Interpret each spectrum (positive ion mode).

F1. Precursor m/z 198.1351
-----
74.0714,99
85.0650,96 [C5H9O+]
86.0351,161
98.0967,162 [C6H12N+]
114.0664,211 [C4H8N3O+ (loss of C4H8N2)]
116.1072,146 [C6H14NO+ (loss of C2H2N4)]
128.0821,96 [C5H10N3O+ (loss of C3H6N2)]
140.0732,641
140.1437,93
156.0883,2229 [C5H10N5O+ (loss of C3H6)]
180.0653,116
180.1022,140
180.1748,178
198.1354,10000 [C8H16N5O+ (precursor)]
-----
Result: Likely Atrazine-2-hydroxy, CCNc1nc(O)nc(NC(C)C)n1 (C8H15N5O, [M+H]+). Class: Triazines. tR 11.5 min.
Chance of each structure for C8H15N5O [M+H]+: Atrazine-2-hydroxy, CCNc1nc(O)nc(NC(C)C)n1, p=79% | other, p=21%

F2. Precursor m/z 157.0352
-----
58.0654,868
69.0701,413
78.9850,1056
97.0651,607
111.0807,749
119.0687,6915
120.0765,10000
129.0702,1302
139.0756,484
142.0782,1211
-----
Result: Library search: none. No confident formula. tR 11.5 min.

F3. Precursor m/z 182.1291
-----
81.0701,181 [C6H9+]
98.0966,2998 [C6H12N+ (loss of C3H4N2O)]
112.1123,2307 [C7H14N+ (loss of C2H2N2O)]
122.0603,229 [C7H8NO+ (loss of C2H8N2)]
136.0759,228 [C8H10NO+ (loss of CH6N2)]
150.0270,280
154.1341,1076 [C8H16N3+ (loss of CO)]
164.0425,265
164.0710,278
164.1074,188
182.1290,10000 [C9H16N3O+ (precursor)]
-----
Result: Likely formula C9H15N3O ([M+H]+, ion C9H16N3O+). tR 11.5 min.
Chance of each structure for C9H15N3O [M+H]+: 2-amino-1-methyl-1,3-diazaspiro[4.5]dec-2-en-4-one, CN1C(N)=NC(=O)C12CCCCC2, p=12% | 9-methyl-2-methylimino-1,3-diazaspiro[4.4]nonan-4-one, CN=C1NC(=O)C2(CCCC2C)N1, p=8% | CN1C(=O)C2(CCCCC2)N=C1N (in silico), p=3% | other, p=77%

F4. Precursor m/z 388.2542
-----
89.0598,10000 [C4H9O2+]
133.0861,5884 [C6H13O3+]
177.1124,1102 [C8H17O4+]
-----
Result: [M+NH4]+ of C16H34O9; best candidate, uncertain: Octaethylene glycol, OCCOCCOCCOCCOCCOCCOCCOCCO. tR 11.6 min.
Chance of each structure for C16H34O9 [M+NH4]+: Octaethylene glycol, OCCOCCOCCOCCOCCOCCOCCOCCO, p=69% | other, p=31%

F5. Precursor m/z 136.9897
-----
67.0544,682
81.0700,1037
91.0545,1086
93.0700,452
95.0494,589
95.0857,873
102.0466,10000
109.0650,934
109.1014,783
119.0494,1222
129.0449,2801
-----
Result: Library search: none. No confident formula. tR 11.5 min.

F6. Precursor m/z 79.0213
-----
61.0109,2185 [C2H5S+ (loss of H2O)]
62.0187,563
63.9980,6577
79.0213,10000 [C2H7OS+ (precursor)]
-----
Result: Dimethyl sulfoxide, C[S+](C)[O-]; C2H6OS, [M+H]+. No standard was run. tR 11.5 min.
Chance of each structure for C2H6OS [M+H]+: Dimethyl sulfoxide, C[S+](C)[O-], p=90% | other, p=10%

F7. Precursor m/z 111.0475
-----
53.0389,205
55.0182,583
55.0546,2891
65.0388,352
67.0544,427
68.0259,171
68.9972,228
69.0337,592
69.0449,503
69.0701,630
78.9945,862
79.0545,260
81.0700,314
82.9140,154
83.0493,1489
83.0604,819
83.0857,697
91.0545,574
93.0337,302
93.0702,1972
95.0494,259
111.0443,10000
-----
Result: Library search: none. No confident formula. tR 11.6 min.

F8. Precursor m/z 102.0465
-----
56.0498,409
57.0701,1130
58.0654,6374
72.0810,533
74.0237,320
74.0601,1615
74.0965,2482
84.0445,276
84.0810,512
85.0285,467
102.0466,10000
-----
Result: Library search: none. No confident formula. tR 11.5 min.

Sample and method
Mass spectrometer: Q Exactive HF
Preparation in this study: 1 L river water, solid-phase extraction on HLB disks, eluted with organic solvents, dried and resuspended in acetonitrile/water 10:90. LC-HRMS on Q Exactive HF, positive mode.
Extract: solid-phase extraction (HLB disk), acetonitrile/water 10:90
Material: river surface water
Setting: river, Luxembourg monitoring
Method: LC-HRMS Q Exactive HF, positive mode
Data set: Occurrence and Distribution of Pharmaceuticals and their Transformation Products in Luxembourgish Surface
